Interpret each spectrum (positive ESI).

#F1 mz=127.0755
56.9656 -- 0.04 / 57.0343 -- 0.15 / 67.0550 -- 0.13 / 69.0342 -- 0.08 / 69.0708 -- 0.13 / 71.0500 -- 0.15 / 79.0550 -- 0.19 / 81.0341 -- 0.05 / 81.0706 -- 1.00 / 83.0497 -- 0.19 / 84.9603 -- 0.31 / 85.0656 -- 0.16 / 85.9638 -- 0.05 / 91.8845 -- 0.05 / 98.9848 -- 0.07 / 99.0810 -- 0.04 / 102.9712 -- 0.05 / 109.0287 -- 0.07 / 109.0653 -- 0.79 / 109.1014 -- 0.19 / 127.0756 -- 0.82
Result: Likely formula C7H10O2 ([M+H]+, ion C7H11O2+). Elutes at 0.4 min.
Peaks:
  57.0343 = C3H5O+ (C4H6O lost)
  67.0550 = C5H7+ (C2H4O2 lost)
  69.0342 = C4H5O+ (C3H6O lost)
  69.0708 = C5H9+ (C2H2O2 lost)
  71.0500 = C4H7O+ (C3H4O lost)
  79.0550 = C6H7+ (CH4O2 lost)
  81.0341 = C5H5O+ (C2H6O lost)
  81.0706 = C6H9+ (CH2O2 lost)
  83.0497 = C5H7O+ (C2H4O lost)
  85.0656 = C5H9O+ (C2H2O lost)
  109.0653 = C7H9O+ (H2O lost)
  127.0756 = C7H11O2+ (precursor)

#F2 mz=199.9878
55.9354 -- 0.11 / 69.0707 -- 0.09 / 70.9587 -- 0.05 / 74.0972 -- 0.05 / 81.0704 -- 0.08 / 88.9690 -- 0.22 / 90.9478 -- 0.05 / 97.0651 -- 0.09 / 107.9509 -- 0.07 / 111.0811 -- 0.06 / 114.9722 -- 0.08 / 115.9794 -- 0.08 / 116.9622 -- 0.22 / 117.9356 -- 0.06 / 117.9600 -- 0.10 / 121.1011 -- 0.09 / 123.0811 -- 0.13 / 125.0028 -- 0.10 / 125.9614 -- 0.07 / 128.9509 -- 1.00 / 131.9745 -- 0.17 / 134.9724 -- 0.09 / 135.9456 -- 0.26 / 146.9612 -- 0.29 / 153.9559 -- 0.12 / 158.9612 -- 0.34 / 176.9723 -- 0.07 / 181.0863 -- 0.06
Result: Reads as inorganic or metal-containing ion. Elutes at 0.5 min.

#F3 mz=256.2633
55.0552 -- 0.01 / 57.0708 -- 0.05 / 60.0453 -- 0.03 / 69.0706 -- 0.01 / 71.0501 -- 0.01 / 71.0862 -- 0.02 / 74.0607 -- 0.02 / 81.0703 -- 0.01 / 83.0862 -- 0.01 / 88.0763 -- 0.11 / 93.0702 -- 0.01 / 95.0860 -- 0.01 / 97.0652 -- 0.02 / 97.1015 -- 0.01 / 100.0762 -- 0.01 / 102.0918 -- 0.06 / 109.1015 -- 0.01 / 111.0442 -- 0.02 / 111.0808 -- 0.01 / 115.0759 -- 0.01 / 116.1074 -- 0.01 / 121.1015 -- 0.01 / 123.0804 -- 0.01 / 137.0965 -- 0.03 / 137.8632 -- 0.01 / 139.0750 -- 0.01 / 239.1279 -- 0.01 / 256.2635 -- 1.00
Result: Likely Palmitamide, CCCCCCCCCCCCCCCC(N)=O or a close isomer (C16H33NO, [M+H]+). Elutes at 0.6 min.
Peaks:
  55.0552 = C4H7+
  57.0708 = C4H9+
  60.0453 = C2H6NO+
  69.0706 = C5H9+
  71.0501 = C4H7O+
  71.0862 = C5H11+
  74.0607 = C3H8NO+
  81.0703 = C6H9+
  83.0862 = C6H11+
  88.0763 = C4H10NO+
  93.0702 = C7H9+
  95.0860 = C7H11+
  97.0652 = C6H9O+
  97.1015 = C7H13+
  100.0762 = C5H10NO+
  102.0918 = C5H12NO+
  109.1015 = C8H13+
  111.0808 = C7H11O+
  116.1074 = C6H14NO+
  121.1015 = C9H13+
  256.2635 = C16H34NO+ (precursor)
Structure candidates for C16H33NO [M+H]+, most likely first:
  Palmitamide, CCCCCCCCCCCCCCCC(N)=O (83%)
  something else (17%)

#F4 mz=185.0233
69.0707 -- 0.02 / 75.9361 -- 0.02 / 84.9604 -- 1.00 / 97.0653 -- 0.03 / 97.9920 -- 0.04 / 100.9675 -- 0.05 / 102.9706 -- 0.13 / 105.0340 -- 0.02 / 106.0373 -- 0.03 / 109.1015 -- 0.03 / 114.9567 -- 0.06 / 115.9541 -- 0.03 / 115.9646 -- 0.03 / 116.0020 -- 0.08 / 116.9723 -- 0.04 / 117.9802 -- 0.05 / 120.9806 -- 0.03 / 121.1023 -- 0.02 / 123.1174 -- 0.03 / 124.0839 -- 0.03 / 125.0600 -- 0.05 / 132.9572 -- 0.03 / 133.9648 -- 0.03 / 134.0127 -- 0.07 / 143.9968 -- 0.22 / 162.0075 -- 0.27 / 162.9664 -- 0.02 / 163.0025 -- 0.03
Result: Likely calcium adduct ion: CaC5H9N2O3+. Elutes at 0.7 min.

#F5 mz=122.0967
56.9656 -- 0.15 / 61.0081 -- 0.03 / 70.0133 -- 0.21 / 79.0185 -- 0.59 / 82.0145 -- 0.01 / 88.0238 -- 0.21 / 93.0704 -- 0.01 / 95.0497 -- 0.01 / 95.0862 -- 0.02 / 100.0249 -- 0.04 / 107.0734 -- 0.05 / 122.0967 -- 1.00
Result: Best ion formula, uncertain: C8H12N+. The call may need more than this one scan. Some main peaks are unassigned, so the spectrum may be mixed. Elutes at 0.7 min.

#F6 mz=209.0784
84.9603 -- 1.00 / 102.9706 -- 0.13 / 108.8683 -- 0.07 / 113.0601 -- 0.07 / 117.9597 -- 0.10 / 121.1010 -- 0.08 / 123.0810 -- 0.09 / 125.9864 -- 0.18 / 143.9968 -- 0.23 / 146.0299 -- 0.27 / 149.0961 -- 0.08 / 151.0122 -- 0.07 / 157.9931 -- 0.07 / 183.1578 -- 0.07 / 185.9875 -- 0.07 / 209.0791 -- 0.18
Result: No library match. Formula: undetermined. By mass alone: 113.0601 C6H9O2+. Elutes at 0.7 min.

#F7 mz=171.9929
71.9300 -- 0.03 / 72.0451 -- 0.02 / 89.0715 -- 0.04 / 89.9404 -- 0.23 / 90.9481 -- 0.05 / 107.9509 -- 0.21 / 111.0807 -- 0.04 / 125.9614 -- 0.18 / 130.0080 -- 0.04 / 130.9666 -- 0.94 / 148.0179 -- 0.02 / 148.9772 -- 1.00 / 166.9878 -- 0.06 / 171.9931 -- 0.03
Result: Reads as inorganic or metal-containing ion. Elutes at 0.8 min.

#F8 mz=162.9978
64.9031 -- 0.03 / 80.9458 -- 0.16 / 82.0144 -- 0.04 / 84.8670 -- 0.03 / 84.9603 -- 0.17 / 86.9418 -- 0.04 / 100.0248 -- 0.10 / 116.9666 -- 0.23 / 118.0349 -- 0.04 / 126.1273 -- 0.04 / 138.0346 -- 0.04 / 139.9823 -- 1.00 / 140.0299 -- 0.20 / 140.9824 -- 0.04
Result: Reads as inorganic or metal-containing ion. Elutes at 0.8 min.

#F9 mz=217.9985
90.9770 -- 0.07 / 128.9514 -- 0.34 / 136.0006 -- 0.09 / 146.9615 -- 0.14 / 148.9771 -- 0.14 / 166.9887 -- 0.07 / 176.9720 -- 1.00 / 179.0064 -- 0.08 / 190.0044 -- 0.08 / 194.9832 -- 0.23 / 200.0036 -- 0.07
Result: Reads as inorganic or metal-containing ion. Elutes at 0.8 min.

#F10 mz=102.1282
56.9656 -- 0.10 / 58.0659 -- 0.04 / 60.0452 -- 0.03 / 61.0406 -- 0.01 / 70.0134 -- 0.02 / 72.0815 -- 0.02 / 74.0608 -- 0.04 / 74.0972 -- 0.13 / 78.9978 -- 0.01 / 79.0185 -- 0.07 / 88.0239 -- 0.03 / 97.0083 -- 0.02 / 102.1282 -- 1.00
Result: Likely formula C6H15N ([M+H]+, ion C6H16N+). Elutes at 0.9 min.

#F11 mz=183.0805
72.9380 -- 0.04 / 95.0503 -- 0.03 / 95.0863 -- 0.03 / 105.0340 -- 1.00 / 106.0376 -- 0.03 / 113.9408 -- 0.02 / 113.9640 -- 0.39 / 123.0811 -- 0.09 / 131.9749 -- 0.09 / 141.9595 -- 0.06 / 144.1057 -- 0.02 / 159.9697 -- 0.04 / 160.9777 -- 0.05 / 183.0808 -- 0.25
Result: [M+H]+ of C13H10O; a weak lead is Benzophenone, O=C(c1ccccc1)c1ccccc1 or something close to it. Elutes at 0.9 min.
Peaks:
  105.0340 = C7H5O+ (C6H6 lost)
  183.0808 = C13H11O+ (precursor)
Structure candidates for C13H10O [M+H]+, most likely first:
  Benzophenone, O=C(c1ccccc1)c1ccccc1 (47%)
  something else (53%)

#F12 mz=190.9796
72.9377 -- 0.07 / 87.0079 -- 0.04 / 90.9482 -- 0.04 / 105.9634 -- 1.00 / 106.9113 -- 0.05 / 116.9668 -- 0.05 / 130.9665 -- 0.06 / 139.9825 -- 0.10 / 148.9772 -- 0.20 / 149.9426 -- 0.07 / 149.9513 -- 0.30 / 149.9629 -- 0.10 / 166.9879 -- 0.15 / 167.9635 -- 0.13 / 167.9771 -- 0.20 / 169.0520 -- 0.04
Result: Reads as inorganic or metal-containing ion. Elutes at 1.0 min.

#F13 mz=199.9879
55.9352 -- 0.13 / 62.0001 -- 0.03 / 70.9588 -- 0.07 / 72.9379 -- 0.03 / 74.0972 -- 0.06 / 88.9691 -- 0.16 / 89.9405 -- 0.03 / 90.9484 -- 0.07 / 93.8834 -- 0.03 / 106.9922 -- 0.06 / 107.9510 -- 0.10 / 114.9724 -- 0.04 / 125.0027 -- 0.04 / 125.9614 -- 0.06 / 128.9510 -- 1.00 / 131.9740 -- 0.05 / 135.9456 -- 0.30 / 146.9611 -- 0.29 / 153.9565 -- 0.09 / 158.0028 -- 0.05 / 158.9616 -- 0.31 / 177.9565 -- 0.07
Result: Reads as inorganic or metal-containing ion. Elutes at 1.0 min.

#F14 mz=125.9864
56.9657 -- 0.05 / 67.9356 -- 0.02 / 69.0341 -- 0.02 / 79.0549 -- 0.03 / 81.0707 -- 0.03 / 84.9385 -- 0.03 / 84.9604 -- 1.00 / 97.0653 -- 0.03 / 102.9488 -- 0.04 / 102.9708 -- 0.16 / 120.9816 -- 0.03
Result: Likely calcium adduct ion: CaC3H4NO2+. Elutes at 1.1 min.

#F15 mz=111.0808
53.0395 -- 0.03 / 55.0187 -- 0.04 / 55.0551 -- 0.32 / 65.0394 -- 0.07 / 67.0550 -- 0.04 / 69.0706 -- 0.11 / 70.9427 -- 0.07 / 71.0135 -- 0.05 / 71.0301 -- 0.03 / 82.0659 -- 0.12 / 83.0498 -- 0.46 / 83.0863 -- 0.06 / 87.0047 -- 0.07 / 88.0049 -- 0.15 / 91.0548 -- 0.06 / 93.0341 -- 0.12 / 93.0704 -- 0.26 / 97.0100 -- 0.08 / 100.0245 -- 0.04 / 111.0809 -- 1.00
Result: Likely formula C7H10O ([M+H]+, ion C7H11O+). Elutes at 1.2 min.
Peaks:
  53.0395 = C4H5+ (C3H6O lost)
  55.0187 = C3H3O+ (C4H8 lost)
  55.0551 = C4H7+ (C3H4O lost)
  65.0394 = C5H5+ (C2H6O lost)
  67.0550 = C5H7+ (C2H4O lost)
  69.0706 = C5H9+ (C2H2O lost)
  83.0498 = C5H7O+ (C2H4 lost)
  83.0863 = C6H11+ (CO lost)
  93.0704 = C7H9+ (H2O lost)
  111.0809 = C7H11O+ (precursor)

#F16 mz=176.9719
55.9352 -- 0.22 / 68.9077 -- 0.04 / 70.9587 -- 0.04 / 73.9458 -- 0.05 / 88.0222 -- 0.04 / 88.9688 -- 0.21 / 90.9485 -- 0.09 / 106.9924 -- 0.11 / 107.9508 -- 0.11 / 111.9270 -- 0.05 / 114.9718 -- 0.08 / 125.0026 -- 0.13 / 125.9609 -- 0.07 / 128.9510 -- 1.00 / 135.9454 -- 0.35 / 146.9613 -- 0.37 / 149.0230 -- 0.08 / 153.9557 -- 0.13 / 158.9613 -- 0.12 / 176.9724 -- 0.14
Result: Reads as inorganic or metal-containing ion. Elutes at 1.3 min.

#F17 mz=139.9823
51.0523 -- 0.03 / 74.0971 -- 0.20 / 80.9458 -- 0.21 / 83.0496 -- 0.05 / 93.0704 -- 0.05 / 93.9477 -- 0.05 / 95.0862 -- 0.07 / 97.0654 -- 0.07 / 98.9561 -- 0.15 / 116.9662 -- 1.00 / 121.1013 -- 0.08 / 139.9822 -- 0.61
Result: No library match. Formula: undetermined. Elutes at 1.3 min.

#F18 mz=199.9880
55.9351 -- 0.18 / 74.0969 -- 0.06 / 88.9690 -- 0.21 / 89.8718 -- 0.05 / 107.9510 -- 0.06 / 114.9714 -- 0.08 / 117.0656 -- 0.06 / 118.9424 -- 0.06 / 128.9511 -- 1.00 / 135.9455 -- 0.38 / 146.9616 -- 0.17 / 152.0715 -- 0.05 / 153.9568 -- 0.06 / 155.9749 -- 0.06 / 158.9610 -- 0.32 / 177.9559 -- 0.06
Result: Reads as inorganic or metal-containing ion. Elutes at 1.5 min.

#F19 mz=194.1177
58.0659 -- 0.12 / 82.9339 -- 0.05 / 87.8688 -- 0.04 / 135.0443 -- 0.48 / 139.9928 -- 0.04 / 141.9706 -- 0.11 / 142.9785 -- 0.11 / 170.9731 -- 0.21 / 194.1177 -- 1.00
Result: Likely formula C11H15NO2 ([M+H]+, ion C11H16NO2+). A better scan would help confirm this. Elutes at 1.7 min.
Peaks:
  58.0659 = C3H8N+
  135.0443 = C8H7O2+ (C3H9N lost)
  194.1177 = C11H16NO2+ (precursor)
Structure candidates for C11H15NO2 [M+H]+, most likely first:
  1,3-Benzodioxolylbutanamine, CCC(N)Cc1ccc2c(c1)OCO2 (10%)
  3-[[ethyl(methyl)amino]methyl]benzoic acid, CCN(C)Cc1cccc(C(=O)O)c1 (5%)
  CNC(C)Cc1cccc(C(=O)O)c1 (in silico) (4%)
  something else (81%)

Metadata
Instrument: Q Exactive
Sample: run type: blank; method: C18 RP-UHPLC, positive LC-MS/MS, Q Exactive
Project: SEED - Hyperbaric Follow-Up Nov 2020
